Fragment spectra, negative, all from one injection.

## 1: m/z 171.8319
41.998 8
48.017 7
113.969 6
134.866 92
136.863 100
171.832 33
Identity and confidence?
Likely inorganic or metal-containing ion. A better scan would help confirm this. Estimated probability 0.78. Eluted at 1.9 min. CE 77.

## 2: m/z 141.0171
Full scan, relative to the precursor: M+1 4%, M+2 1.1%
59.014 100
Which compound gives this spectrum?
Ion formula probably C4H6NaO4-. Another ion of the same compound would help confirm this. Estimated probability 0.85. Eluted at 1.9 min. CE 77.
Peak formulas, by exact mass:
- 59.014 C2H3O2-

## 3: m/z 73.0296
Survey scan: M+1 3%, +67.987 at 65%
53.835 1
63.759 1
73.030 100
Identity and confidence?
Ion formula C3H5O2-; adduct and structure open. A better scan would help confirm this. Eluted at 1.9 min. CE 77.

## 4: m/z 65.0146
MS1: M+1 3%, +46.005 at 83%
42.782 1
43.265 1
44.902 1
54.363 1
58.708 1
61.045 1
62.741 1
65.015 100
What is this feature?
Ion formula C3HN2-; adduct and structure open. A better scan would help confirm this. Eluted at 1.9 min. CE 77.

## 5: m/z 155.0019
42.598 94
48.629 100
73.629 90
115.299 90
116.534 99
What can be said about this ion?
Ion formula probably C3H7O5S-. A better scan would help confirm this. Some main peaks are unassigned, so the spectrum may be mixed. Eluted at 1.9 min. CE 77.

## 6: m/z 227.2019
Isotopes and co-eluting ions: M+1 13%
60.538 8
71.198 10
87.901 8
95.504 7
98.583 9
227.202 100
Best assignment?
Ion formula C14H27O2-; adduct and structure open. A better scan would help confirm this. Eluted at 2.0 min. CE 77.

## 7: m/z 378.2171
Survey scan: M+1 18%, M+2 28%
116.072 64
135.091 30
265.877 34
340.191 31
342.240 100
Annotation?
C17H33ClN3O4-; most likely C17H33N3O4 as [M+Cl]-. No structure assigned. A better scan would help confirm this. Estimated probability 0.90. Eluted at 2.0 min. CE 77.
Peak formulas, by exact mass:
- 116.072 C5H10NO2-
- 342.240 C17H32N3O4-

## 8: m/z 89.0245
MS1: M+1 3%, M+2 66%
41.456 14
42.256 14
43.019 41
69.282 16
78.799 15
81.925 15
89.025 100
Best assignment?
Ion formula C3H5O3-; adduct and structure open. A better scan would help confirm this. Eluted at 2.0 min. CE 77.

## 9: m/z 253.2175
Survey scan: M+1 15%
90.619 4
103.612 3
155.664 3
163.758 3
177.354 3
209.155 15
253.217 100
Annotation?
Ion formula C16H29O2-; adduct and structure open. A better scan would help confirm this. Eluted at 2.0 min. CE 77.

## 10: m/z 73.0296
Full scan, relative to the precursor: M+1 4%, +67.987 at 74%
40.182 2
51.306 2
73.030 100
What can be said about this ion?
Ion formula C3H5O2-; adduct and structure open. A better scan would help confirm this. Eluted at 2.0 min. CE 77.

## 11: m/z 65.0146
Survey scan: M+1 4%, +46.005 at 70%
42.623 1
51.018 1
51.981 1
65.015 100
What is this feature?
Ion formula C3HN2-; adduct and structure open. A better scan would help confirm this. Eluted at 2.0 min. CE 77.

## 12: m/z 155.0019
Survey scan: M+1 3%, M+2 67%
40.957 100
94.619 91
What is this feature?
Ion formula probably C3H7O5S-. A better scan would help confirm this. Eluted at 2.0 min. CE 77.

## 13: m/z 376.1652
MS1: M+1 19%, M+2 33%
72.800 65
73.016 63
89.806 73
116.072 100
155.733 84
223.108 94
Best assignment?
Ion formula C16H27ClN3O5-; adduct and structure open. Another ion of the same compound would help confirm this. Eluted at 2.0 min. CE 77.

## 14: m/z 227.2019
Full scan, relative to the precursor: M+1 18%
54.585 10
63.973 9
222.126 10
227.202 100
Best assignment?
Ion formula C14H27O2-; adduct and structure open. A better scan would help confirm this. Eluted at 2.0 min. CE 77.

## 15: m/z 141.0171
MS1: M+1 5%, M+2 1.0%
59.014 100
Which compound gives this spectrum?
Ion formula probably C4H6NaO4-. Another ion of the same compound would help confirm this. Estimated probability 0.89. Eluted at 2.0 min. CE 77.
Peak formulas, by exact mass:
- 59.014 C2H3O2-

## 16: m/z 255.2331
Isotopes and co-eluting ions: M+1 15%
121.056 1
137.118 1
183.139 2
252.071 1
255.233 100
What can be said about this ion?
Ion formula C16H31O2-; adduct and structure open. Possibly formed in the source. Eluted at 2.0 min. CE 77.

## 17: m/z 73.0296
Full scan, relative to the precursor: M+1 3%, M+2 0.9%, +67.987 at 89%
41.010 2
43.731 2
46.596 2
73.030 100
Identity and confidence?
Ion formula C3H5O2-; adduct and structure open. A better scan would help confirm this. Eluted at 2.0 min. CE 77.

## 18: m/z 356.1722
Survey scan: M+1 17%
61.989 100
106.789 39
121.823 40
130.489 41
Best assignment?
Ion formula probably C17H26NO7-. Another ion of the same compound would help confirm this. Some main peaks are unassigned, so the spectrum may be mixed. Eluted at 2.1 min. CE 77.

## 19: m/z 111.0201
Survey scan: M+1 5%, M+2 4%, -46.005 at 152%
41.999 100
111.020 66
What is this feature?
Ion formula C4H3N2O2-; adduct and structure open. A better scan would help confirm this. Estimated probability 0.98. Eluted at 2.1 min. CE 77.
Peak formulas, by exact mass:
- 41.999 CNO-
- 111.020 precursor

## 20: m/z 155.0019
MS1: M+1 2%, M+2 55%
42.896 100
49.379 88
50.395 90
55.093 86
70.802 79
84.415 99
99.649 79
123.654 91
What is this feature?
Ion formula probably C3H7O5S-. A better scan would help confirm this. Some main peaks are unassigned, so the spectrum may be mixed. Eluted at 2.1 min. CE 77.

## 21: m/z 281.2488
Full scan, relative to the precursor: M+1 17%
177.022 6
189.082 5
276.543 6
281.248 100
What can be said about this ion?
Ion formula probably C18H33O2-. A better scan would help confirm this. Eluted at 2.1 min. CE 77.

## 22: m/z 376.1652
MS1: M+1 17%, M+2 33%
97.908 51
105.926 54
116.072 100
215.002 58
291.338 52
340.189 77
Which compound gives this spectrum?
Ion formula C16H27ClN3O5-; adduct and structure open. Another ion of the same compound would help confirm this. Some main peaks are unassigned, so the spectrum may be mixed. Eluted at 2.1 min. CE 77.

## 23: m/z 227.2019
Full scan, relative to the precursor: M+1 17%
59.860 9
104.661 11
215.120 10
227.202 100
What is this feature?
Ion formula C14H27O2-; adduct and structure open. A better scan would help confirm this. Eluted at 2.1 min. CE 77.

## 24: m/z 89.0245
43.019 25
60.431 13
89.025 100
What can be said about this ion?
Ion formula C3H5O3-; adduct and structure open. A better scan would help confirm this. Estimated probability 0.98. Eluted at 2.1 min. CE 77.
Peak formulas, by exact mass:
- 43.019 C2H3O-
- 89.025 precursor

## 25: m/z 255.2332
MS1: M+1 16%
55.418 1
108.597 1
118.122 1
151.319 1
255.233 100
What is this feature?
Ion formula C16H31O2-; adduct and structure open. A better scan would help confirm this. Eluted at 2.1 min. CE 77.

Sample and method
Organism: Escherichia coli
Instrument: Thermo Orbitrap Exploris 240
Dose: 4x MIC
Strain: clinical isolate
Time: 0 h
Material: bacterial cell pellet
Study: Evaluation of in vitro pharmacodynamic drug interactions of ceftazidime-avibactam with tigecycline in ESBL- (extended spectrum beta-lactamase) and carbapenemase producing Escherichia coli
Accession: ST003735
